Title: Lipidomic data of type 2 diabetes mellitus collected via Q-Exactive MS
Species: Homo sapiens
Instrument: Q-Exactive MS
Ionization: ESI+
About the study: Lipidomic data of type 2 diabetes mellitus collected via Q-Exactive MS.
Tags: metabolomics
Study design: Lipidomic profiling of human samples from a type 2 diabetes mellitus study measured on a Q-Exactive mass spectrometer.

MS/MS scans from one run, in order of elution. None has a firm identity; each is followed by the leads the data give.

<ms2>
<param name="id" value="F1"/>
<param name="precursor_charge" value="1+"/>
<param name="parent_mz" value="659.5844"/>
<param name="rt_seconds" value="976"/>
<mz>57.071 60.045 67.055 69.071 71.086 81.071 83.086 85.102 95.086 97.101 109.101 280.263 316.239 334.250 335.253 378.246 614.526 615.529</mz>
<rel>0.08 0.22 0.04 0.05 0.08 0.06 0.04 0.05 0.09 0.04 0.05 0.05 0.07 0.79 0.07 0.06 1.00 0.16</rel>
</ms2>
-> Low-mass fragments fit 95.086 C7H11+, 85.102 C6H13+, 81.071 C6H9+, 71.086 C5H11+. Formula: undetermined. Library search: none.

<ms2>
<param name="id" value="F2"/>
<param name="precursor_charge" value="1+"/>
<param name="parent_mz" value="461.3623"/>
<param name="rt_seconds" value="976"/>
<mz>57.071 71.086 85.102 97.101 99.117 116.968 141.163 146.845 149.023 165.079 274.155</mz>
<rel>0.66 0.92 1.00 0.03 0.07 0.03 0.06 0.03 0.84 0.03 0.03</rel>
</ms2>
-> [M+H]+ of C29H48O4; a weak lead is CC(C)CCCCCCCCOC(=O)c1ccccc1C(=O)OCCCCCCCC(C)C or something close to it. Likely class: Benzene and substituted derivatives.
Fragment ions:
  57.071: C4H9+
  71.086: C5H11+
  85.102: C6H13+
  99.117: C7H15+
  141.163: C10H21+
  149.023: C8H5O3+
Chance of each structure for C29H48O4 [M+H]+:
  CC(C)CCCCCCCCOC(=O)c1ccccc1C(=O)OCCCCCCCC(C)C, p=0.16
  1-O-decyl 2-O-undecyl benzene-1,2-dicarboxylate, CCCCCCCCCCCOC(=O)c1ccccc1C(=O)OCCCCCCCCCC, p=0.08
  CC(C)CCCCCCCCCCOC(=O)c1ccccc1C(=O)OCCCCCC(C)C, p=0.05
  1-O-decyl 2-O-(9-methyldecyl) benzene-1,2-dicarboxylate, CCCCCCCCCCOC(=O)c1ccccc1C(=O)OCCCCCCCCC(C)C, p=0.04
  2-O-(8-methylnonyl) 1-O-undecyl benzene-1,2-dicarboxylate, CCCCCCCCCCCOC(=O)c1ccccc1C(=O)OCCCCCCCC(C)C, p=0.03
  not listed, p=0.64

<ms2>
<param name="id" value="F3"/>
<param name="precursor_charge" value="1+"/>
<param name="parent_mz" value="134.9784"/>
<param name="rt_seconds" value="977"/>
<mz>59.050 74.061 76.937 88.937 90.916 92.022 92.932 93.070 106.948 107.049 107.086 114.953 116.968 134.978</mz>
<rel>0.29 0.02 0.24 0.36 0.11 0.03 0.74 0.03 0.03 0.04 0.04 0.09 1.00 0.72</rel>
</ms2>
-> Likely inorganic or metal-containing ion.

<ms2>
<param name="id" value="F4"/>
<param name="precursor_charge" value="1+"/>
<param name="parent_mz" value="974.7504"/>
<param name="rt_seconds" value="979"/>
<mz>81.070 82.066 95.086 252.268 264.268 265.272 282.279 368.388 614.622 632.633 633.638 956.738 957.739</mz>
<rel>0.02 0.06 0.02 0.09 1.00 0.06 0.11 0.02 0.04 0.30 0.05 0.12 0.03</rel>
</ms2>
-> Composition C54H104NO13+; not identified further.

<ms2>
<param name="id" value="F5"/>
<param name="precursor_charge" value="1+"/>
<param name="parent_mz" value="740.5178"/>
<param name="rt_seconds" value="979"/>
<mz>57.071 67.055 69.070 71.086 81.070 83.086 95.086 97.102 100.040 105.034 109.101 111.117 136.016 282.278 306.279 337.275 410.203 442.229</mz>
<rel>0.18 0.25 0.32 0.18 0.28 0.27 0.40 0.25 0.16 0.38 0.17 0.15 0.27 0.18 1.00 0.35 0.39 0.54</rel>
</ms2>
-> Low-mass fragments fit 111.117 C8H15+, 109.101 C8H13+, 100.040 C4H6NO2+, 97.102 C7H13+, 95.086 C7H11+, 83.086 C6H11+, 81.070 C6H9+, 71.086 C5H11+, 69.070 C5H9+. Formula: undetermined. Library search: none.

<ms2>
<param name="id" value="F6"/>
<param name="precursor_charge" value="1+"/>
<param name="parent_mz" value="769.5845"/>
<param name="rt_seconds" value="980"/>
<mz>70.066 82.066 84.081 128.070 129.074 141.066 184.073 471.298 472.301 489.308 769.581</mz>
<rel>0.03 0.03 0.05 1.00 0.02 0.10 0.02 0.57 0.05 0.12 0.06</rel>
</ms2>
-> Best ion formula, uncertain: C43H82N2O7P+. This ion alone may not settle the call.
Fragment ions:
  84.081: C5H10N+
  128.070: C6H10NO2+
  141.066: C6H9N2O2+
  471.298: C24H44N2O5P+
  489.308: C24H46N2O6P+
  769.581: precursor

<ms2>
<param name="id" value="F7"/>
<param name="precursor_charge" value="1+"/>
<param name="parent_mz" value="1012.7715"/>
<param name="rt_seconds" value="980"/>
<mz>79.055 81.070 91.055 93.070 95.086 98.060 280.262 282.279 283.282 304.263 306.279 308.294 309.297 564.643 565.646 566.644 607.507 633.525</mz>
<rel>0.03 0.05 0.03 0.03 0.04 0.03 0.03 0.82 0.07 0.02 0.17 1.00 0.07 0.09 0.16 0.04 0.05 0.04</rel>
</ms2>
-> Best ion formula, uncertain: C61H107NO8P+. This ion alone may not settle the call.

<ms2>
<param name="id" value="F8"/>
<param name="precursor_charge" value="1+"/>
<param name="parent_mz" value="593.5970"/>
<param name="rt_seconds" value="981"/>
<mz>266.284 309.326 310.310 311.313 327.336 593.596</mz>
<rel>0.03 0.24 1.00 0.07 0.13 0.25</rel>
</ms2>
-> Composition C38H77N2O2+; not identified further.

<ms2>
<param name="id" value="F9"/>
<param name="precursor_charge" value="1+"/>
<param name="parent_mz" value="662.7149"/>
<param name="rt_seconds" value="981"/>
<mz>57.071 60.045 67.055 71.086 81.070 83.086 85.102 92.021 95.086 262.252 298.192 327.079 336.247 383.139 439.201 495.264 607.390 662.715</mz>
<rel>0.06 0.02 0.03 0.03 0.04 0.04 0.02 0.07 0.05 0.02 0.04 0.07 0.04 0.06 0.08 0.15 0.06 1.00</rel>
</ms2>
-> Low-mass fragments fit 95.086 C7H11+, 85.102 C6H13+, 83.086 C6H11+, 81.070 C6H9+, 71.086 C5H11+, 67.055 C5H7+. Formula: undetermined. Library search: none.

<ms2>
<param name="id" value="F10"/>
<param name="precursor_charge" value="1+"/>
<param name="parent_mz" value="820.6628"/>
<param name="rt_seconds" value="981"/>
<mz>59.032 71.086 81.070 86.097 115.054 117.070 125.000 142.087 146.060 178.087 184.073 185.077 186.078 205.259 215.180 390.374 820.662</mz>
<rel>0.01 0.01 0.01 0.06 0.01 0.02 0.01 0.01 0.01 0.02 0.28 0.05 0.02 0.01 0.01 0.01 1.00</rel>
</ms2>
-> Low-mass fragments fit 146.060 C9H8NO+, 117.070 C9H9+, 86.097 C5H12N+. Formula: undetermined. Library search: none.

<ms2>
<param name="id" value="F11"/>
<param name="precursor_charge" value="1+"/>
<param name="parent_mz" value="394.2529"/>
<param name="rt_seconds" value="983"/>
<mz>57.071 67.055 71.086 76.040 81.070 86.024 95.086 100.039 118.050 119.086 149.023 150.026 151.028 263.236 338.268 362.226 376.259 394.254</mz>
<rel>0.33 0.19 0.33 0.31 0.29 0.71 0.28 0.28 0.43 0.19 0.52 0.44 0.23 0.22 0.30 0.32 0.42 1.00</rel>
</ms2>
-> Low-mass fragments fit 149.023 C8H5O3+, 119.086 C9H11+, 118.050 C4H8NO3+, 100.039 C4H6NO2+, 95.086 C7H11+, 86.024 C3H4NO2+, 81.070 C6H9+, 76.040 C2H6NO2+. Formula: undetermined. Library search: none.

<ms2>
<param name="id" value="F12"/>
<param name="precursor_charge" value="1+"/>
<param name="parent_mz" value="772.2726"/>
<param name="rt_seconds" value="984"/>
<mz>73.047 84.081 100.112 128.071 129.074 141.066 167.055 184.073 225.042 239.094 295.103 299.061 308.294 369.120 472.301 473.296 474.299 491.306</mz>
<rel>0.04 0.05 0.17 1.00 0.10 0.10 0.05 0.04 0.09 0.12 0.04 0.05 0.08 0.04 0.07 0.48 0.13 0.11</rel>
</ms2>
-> Likely siloxane background ion. This scan alone may not settle the call.

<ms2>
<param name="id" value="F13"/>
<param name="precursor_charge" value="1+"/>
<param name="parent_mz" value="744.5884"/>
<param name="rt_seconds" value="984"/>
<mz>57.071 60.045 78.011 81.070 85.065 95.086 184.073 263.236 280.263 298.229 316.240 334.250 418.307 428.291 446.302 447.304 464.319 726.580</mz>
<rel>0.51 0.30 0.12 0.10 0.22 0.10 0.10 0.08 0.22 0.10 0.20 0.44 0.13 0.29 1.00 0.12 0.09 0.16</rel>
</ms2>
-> Best ion formula, uncertain: C47H79NNaO4+. This ion alone may not settle the call.
Fragment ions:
  57.071: C4H9+
  60.045: C2H6NO+
  81.070: C6H9+
  85.065: C5H9O+
  95.086: C7H11+
  184.073: C10H11NNaO+
  263.236: C16H32NaO+
  298.229: C21H30O+•
  316.240: C21H32O2+•
  334.250: C21H34O3+•
  428.291: C25H41NaO4+•
  726.580: C47H77NNaO3+

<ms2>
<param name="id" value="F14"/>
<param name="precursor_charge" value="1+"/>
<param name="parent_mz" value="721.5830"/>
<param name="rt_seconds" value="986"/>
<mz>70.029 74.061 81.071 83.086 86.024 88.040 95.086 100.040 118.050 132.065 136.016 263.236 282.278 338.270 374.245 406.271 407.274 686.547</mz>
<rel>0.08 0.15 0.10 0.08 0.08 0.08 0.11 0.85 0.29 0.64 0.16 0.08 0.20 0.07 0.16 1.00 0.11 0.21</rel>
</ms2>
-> Mass differences fit H2O + NH3 to 686.547. Low-mass fragments fit 132.065 C5H10NO3+, 118.050 C4H8NO3+, 100.040 C4H6NO2+, 95.086 C7H11+, 88.040 C3H6NO2+, 86.024 C3H4NO2+, 83.086 C6H11+, 81.071 C6H9+, 74.061 C3H8NO+. Formula: undetermined. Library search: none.

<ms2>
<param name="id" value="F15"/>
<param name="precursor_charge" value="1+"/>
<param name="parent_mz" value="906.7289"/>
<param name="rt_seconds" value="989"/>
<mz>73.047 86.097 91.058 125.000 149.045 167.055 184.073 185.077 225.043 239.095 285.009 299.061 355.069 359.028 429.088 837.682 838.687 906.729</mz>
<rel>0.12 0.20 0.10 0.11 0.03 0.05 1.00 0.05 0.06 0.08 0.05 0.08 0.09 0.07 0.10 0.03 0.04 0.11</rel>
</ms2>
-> Ion C54H101NO7P+, likely [M+H]+ of C54H100NO7P; structure open.
Fragment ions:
  86.097: C5H12N+
  125.000: C2H6O4P+
  184.073: C5H15NO4P+
  906.729: precursor

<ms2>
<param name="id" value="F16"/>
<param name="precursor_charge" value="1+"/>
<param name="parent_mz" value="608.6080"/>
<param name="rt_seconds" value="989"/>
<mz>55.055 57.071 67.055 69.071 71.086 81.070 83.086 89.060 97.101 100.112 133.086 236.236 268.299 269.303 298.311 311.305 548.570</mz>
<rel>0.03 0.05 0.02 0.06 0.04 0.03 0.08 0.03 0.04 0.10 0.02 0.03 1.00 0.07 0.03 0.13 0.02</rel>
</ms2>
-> Low-mass fragments fit 100.112 C6H14N+, 83.086 C6H11+. Formula: undetermined. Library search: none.

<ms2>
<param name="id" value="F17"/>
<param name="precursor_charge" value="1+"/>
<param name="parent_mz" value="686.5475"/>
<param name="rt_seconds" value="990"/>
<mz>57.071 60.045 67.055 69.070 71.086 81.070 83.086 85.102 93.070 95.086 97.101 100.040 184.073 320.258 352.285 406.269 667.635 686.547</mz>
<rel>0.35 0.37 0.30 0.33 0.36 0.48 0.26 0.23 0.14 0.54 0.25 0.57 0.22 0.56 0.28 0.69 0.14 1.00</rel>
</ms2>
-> Low-mass fragments fit 100.040 C4H6NO2+, 97.101 C7H13+, 95.086 C7H11+, 93.070 C7H9+, 85.102 C6H13+, 83.086 C6H11+, 81.070 C6H9+, 71.086 C5H11+, 69.070 C5H9+, 60.045 C2H6NO+, 57.071 C4H9+. Formula: undetermined. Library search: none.

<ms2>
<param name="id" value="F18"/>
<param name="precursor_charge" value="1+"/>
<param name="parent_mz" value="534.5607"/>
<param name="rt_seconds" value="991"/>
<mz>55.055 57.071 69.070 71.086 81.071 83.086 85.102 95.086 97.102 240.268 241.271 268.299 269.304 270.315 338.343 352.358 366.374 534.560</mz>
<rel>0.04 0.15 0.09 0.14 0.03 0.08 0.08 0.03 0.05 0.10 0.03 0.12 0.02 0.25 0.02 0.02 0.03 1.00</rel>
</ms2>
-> Ion C36H72NO+, likely [M+H]+ of C36H71NO; structure open.
Fragment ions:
  55.055: C4H7+
  57.071: C4H9+
  69.070: C5H9+
  71.086: C5H11+
  81.071: C6H9+
  83.086: C6H11+
  85.102: C6H13+
  95.086: C7H11+
  97.102: C7H13+
  240.268: C16H34N+
  268.299: C18H38N+
  338.343: C22H44NO+
  352.358: C23H46NO+
  366.374: C24H48NO+
  534.560: precursor
Chance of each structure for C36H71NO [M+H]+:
  N-octadecyloctadec-9-enamide, CCCCCCCCC=CCCCCCCCC(=O)NCCCCCCCCCCCCCCCCCC, p=0.48
  not listed, p=0.52

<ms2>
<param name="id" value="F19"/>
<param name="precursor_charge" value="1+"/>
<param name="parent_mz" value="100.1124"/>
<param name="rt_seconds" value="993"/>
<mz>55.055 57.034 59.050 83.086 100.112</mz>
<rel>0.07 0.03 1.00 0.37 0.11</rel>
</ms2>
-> Composition C6H14N+; not identified further. Some main peaks are unassigned, so the spectrum may be mixed.

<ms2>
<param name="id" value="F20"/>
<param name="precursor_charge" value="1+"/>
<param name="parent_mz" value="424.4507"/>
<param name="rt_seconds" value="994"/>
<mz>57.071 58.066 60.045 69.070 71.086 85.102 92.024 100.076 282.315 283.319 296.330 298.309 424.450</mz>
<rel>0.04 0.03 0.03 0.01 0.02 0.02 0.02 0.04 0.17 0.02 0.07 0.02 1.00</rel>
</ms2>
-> Composition C28H58NO+; not identified further.

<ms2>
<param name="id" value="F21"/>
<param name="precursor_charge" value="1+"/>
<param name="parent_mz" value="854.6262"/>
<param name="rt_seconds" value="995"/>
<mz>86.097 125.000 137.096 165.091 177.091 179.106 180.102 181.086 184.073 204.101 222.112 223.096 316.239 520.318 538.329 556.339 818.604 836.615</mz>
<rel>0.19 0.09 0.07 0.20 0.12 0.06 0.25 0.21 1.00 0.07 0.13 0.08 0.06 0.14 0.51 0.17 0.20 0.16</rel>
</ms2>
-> Low-mass fragments fit 137.096 C9H13O+, 86.097 C5H12N+. Formula: undetermined. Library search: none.

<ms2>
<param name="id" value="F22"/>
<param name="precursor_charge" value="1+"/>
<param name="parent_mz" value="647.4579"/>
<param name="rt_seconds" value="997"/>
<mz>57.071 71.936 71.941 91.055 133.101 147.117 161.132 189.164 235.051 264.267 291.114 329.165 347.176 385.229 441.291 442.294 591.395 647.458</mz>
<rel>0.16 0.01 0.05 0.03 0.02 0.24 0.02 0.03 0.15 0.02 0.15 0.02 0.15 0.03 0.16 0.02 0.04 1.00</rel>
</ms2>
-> [M+H]+ of C42H63O3P; best candidate, uncertain: Irgafos 168, CC(C)(C)c1ccc(OP(Oc2ccc(C(C)(C)C)cc2C(C)(C)C)Oc2ccc(C(C)(C)C)cc2C(C)(C)C)c(C(C)(C)C)c1. Likely class: Benzene and substituted derivatives.
Fragment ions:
  57.071: C4H9+
  91.055: C7H7+
  133.101: C10H13+
  147.117: C11H15+
  161.132: C12H17+
  189.164: C14H21+
  235.051: C12H12O3P+
  647.458: precursor
Chance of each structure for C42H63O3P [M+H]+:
  Irgafos 168, CC(C)(C)c1ccc(OP(Oc2ccc(C(C)(C)C)cc2C(C)(C)C)Oc2ccc(C(C)(C)C)cc2C(C)(C)C)c(C(C)(C)C)c1, p=0.50
  tris(3,5-ditert-butylphenyl) phosphite, CC(C)(C)c1cc(OP(Oc2cc(C(C)(C)C)cc(C(C)(C)C)c2)Oc2cc(C(C)(C)C)cc(C(C)(C)C)c2)cc(C(C)(C)C)c1, p=0.07
  not listed, p=0.43

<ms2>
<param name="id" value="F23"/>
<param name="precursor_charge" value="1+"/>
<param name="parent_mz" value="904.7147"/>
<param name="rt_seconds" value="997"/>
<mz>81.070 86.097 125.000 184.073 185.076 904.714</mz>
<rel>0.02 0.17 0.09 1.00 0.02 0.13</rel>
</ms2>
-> Ion C54H99NO7P+, likely [M+H]+ of C54H98NO7P; structure open.
Fragment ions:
  86.097: C5H12N+
  125.000: C2H6O4P+
  184.073: C5H15NO4P+
  904.714: precursor

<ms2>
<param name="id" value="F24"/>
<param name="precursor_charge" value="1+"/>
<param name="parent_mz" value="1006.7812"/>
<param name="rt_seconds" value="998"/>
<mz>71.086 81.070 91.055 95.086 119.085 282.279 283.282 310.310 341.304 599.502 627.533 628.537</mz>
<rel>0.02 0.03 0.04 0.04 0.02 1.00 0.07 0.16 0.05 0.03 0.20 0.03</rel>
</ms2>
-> Composition C59H109NO9P+; not identified further.

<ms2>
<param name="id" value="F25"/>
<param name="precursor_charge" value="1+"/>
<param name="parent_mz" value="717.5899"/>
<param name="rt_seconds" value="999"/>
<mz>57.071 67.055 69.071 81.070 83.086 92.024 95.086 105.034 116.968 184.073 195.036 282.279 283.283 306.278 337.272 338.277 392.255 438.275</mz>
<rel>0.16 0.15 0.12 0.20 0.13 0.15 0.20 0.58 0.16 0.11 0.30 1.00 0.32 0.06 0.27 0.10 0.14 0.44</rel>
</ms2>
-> Low-mass fragments fit 95.086 C7H11+, 92.024 C4H2N3+, 83.086 C6H11+, 81.070 C6H9+, 69.071 C5H9+, 67.055 C5H7+. Formula: undetermined. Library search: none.
